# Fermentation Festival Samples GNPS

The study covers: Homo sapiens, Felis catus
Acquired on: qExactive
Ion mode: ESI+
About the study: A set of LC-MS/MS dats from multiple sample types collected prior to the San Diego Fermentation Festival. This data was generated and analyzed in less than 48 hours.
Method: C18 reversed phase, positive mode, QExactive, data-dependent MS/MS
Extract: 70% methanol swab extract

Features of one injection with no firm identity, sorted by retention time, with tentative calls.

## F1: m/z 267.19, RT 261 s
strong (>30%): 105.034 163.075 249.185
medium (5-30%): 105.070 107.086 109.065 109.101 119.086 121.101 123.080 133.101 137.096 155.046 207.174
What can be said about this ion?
Small ions: 133.101 C10H13+, 119.086 C9H11+, 109.101 C8H13+, 107.086 C8H11+, 105.070 C8H9+.

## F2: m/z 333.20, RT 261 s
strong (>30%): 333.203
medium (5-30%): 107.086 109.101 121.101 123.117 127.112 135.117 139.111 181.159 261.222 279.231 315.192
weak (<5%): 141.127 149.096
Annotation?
Small ions: 149.096 C10H13O+, 139.111 C9H15O+, 135.117 C10H15+, 127.112 C8H15O+, 123.117 C9H15+, 109.101 C8H13+, 107.086 C8H11+.

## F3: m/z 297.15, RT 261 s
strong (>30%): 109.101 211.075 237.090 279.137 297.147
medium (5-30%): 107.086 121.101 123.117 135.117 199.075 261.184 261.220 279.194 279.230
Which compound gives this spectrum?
Small ions: 135.117 C10H15+, 123.117 C9H15+, 109.101 C8H13+, 107.086 C8H11+.

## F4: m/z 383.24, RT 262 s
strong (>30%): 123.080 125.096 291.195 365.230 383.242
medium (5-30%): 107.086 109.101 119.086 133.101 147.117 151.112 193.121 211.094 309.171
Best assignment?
Small ions: 151.112 C10H15O+, 147.117 C11H15+, 133.101 C10H13+, 123.080 C8H11O+, 119.086 C9H11+, 109.101 C8H13+, 107.086 C8H11+.

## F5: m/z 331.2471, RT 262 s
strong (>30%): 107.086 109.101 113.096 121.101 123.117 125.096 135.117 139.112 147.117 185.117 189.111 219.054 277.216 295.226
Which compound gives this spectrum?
Small ions: 147.117 C11H15+, 139.112 C9H15O+, 135.117 C10H15+, 125.096 C8H13O+, 123.117 C9H15+, 113.096 C7H13O+, 109.101 C8H13+, 107.086 C8H11+.

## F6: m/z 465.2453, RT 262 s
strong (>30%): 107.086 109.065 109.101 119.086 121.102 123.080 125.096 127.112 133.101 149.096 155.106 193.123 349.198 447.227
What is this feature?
Small ions: 149.096 C10H13O+, 133.101 C10H13+, 127.112 C8H15O+, 125.096 C8H13O+, 123.080 C8H11O+, 119.086 C9H11+, 109.101 C8H13+, 109.065 C7H9O+, 107.086 C8H11+.

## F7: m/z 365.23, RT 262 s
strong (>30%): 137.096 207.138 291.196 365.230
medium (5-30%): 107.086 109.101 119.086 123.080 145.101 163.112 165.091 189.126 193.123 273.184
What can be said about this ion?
Small ions: 163.112 C11H15O+, 145.101 C11H13+, 137.096 C9H13O+, 123.080 C8H11O+, 119.086 C9H11+, 109.101 C8H13+, 107.086 C8H11+.

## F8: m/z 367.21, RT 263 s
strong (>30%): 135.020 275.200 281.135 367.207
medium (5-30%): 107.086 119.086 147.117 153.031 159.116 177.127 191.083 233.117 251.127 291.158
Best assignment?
Small ions: 159.116 C12H15+, 147.117 C11H15+, 119.086 C9H11+, 107.086 C8H11+.

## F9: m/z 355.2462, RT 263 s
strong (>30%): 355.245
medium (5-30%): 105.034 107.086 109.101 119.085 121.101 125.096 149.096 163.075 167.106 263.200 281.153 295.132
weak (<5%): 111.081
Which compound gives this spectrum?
Small ions: 149.096 C10H13O+, 125.096 C8H13O+, 119.085 C9H11+, 111.081 C7H11O+, 109.101 C8H13+, 107.086 C8H11+.

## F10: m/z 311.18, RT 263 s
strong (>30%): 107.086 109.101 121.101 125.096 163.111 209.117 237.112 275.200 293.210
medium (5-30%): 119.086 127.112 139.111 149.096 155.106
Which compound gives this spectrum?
Small ions: 155.106 C9H15O2+, 149.096 C10H13O+, 139.111 C9H15O+, 127.112 C8H15O+, 125.096 C8H13O+, 119.086 C9H11+, 109.101 C8H13+, 107.086 C8H11+.

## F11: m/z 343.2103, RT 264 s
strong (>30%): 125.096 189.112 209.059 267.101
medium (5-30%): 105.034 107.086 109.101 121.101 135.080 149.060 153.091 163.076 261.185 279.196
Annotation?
Small ions: 135.080 C9H11O+, 125.096 C8H13O+, 109.101 C8H13+, 107.086 C8H11+.

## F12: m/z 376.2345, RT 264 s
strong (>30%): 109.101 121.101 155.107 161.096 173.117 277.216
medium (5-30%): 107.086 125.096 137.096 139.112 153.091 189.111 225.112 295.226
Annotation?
Small ions: 173.117 C9H17O3+, 155.107 C9H15O2+, 139.112 C9H15O+, 137.096 C9H13O+, 125.096 C8H13O+, 109.101 C8H13+, 107.086 C8H11+.

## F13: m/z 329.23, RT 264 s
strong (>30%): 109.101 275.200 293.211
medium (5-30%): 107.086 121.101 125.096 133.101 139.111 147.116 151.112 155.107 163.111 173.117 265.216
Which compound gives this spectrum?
Small ions: 173.117 C9H17O3+, 147.116 C11H15+, 139.111 C9H15O+, 133.101 C10H13+, 125.096 C8H13O+, 109.101 C8H13+, 107.086 C8H11+.

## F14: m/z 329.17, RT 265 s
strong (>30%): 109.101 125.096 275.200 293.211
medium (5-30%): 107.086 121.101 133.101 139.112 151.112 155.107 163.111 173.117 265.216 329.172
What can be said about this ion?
Small ions: 173.117 C9H17O3+, 155.107 C9H15O2+, 151.112 C10H15O+, 139.112 C9H15O+, 133.101 C10H13+, 125.096 C8H13O+, 109.101 C8H13+, 107.086 C8H11+.

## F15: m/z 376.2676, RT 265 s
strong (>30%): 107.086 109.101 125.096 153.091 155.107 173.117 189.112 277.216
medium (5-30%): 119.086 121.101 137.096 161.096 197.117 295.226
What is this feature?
Small ions: 173.117 C9H17O3+, 155.107 C9H15O2+, 137.096 C9H13O+, 125.096 C8H13O+, 119.086 C9H11+, 109.101 C8H13+, 107.086 C8H11+.

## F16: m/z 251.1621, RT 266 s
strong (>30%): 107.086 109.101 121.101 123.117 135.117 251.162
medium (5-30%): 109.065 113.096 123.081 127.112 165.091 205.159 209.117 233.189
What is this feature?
Small ions: 127.112 C8H15O+, 123.117 C9H15+, 113.096 C7H13O+, 109.101 C8H13+.

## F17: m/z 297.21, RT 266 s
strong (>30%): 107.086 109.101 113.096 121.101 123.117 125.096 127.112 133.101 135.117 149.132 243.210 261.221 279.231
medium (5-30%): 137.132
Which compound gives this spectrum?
Small ions: 149.132 C11H17+, 137.132 C10H17+, 135.117 C10H15+, 133.101 C10H13+, 123.117 C9H15+, 109.101 C8H13+, 107.086 C8H11+.

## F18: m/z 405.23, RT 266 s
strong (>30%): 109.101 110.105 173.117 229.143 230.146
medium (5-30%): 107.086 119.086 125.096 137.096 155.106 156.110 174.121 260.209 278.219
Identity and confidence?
Small ions: 173.117 C9H17O3+, 155.106 C9H15O2+, 137.096 C9H13O+, 125.096 C8H13O+, 119.086 C9H11+, 109.101 C8H13+, 107.086 C8H11+.

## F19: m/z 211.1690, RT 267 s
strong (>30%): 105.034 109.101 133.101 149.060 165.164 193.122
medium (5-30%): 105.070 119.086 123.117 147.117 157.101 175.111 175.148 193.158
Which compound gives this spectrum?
Small ions: 165.164 C12H21+, 123.117 C9H15+, 109.101 C8H13+.

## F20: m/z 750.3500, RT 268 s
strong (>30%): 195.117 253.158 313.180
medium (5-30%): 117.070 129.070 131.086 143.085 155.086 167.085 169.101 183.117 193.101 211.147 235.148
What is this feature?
Small ions: 169.101 C13H13+, 155.086 C12H11+, 143.085 C11H11+, 131.086 C10H11+, 129.070 C10H9+, 117.070 C9H9+.

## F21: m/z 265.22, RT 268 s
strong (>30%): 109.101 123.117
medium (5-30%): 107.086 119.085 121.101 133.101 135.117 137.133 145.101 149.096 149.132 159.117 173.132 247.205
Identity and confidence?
Not annotated.

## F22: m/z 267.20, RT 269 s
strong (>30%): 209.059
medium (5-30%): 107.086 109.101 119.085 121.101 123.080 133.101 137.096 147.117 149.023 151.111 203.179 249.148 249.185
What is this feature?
Unknown.

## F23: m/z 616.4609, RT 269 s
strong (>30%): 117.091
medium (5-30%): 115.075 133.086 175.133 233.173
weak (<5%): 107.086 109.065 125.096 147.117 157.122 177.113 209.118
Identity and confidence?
Small ions: 133.086 C6H13O3+, 117.091 C6H13O2+, 115.075 C6H11O2+.

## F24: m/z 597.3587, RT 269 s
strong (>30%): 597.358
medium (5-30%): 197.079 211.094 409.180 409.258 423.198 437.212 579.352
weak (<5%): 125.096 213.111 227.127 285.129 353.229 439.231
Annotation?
Small ions: 125.096 C8H13O+.

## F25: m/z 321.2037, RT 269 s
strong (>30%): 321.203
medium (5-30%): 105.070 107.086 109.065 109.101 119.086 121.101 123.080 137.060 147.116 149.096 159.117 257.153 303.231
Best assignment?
Small ions: 147.116 C11H15+, 123.080 C8H11O+, 119.086 C9H11+, 109.101 C8H13+, 109.065 C7H9O+, 107.086 C8H11+, 105.070 C8H9+.

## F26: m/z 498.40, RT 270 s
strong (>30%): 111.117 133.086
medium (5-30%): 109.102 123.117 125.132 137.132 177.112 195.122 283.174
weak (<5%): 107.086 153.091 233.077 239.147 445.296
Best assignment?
Small ions: 137.132 C10H17+, 133.086 C6H13O3+, 125.132 C9H17+, 123.117 C9H15+, 111.117 C8H15+, 109.102 C8H13+. Possible markers: 133.086 (polyethylene glycol unit).

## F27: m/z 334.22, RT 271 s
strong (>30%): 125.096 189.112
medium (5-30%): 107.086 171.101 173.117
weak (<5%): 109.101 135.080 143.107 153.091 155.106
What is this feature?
Small ions: 125.096 C8H13O+, 107.086 C8H11+.

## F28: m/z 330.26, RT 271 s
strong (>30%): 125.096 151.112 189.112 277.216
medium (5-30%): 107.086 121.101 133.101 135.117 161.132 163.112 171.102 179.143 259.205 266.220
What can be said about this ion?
Small ions: 125.096 C8H13O+, 107.086 C8H11+.

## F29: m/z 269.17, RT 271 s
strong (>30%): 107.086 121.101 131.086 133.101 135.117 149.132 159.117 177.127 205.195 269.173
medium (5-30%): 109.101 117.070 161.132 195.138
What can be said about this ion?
Small ions: 149.132 C11H17+, 135.117 C10H15+, 133.101 C10H13+, 109.101 C8H13+, 107.086 C8H11+.
